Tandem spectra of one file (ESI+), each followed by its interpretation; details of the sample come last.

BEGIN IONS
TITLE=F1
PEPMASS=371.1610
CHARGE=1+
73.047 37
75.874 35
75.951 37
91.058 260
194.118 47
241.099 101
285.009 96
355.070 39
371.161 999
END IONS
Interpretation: Likely siloxane background ion. Confidence 0.95. Retention time: 172 s.

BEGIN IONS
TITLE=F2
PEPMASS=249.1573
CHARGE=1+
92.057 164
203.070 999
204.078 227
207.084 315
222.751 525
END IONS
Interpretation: The ion is C12H22N2NaO2+. This ion alone may not settle the call. Retention time: 180 s.

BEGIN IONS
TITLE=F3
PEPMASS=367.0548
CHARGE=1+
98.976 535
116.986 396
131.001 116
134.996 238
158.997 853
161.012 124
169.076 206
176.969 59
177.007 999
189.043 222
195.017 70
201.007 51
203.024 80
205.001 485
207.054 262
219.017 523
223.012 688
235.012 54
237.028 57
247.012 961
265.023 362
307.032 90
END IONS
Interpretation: Likely metal adduct ion. Confidence 0.51. Retention time: 19 s.

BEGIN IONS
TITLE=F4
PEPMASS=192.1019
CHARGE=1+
54.985 41
140.982 51
146.060 210 C9H8NO+ loss of C2H6O
150.091 92 C9H12NO+ loss of C2H2O
164.107 51 C10H14NO+ loss of CO
174.055 128
174.090 46
192.102 999 C11H14NO2+ (precursor)
END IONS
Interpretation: The ion is C11H14NO2+. This scan alone may not settle the call. Confidence 0.94. Retention time: 127 s.

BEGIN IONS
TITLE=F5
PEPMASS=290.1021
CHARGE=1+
79.103 56
114.855 53
164.070 80 C9H10NO2+
172.075 67 C11H10NO+
190.085 269
202.086 90 C12H12NO2+ loss of C3H4O3
216.065 96 C12H10NO3+ loss of C3H6O2
262.107 132 C14H16NO4+ loss of CO
272.092 112 C15H14NO4+ loss of H2O
290.102 999 C15H16NO5+ (precursor)
END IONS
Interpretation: The ion is C15H16NO5+. Confidence 1.00. Retention time: 137 s.

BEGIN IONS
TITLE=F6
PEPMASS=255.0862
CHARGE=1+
101.124 40
115.049 44
118.138 41
124.016 44
127.039 999 C6H7O3+
129.054 178 C6H9O3+
237.074 82
251.092 50
END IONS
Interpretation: Ion C12H15O6+, likely [M+H]+ of C12H14O6; structure open. Confidence 0.85. Retention time: 51 s.

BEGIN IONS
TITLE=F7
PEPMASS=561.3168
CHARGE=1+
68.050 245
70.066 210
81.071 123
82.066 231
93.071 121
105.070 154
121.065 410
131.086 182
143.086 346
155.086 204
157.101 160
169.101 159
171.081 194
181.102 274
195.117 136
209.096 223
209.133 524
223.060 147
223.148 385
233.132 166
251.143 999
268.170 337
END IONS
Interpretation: Small ions: 169.101 C13H13+, 157.101 C12H13+, 155.086 C12H11+, 143.086 C11H11+, 131.086 C10H11+, 121.065 C8H9O+, 105.070 C8H9+, 82.066 C5H8N+. Ranked ion formulas (unconfirmed): C30H45N2O8+ (91% of fragment height). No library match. Retention time: 231 s.

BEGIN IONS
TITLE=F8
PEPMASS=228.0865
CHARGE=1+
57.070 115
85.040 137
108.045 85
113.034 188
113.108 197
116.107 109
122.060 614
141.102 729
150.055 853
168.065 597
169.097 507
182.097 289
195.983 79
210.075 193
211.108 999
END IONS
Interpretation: Ion C10H14NO5+, likely [M+H]+ of C10H13NO5; structure open. Retention time: 23 s.

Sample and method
The study covers: Botrytis cinerea, Bacillus subtilis
Acquired on: Q Exactive HF
Method: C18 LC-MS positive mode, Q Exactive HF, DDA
Title: Botrytis-Bacillus - Interaction
Keywords: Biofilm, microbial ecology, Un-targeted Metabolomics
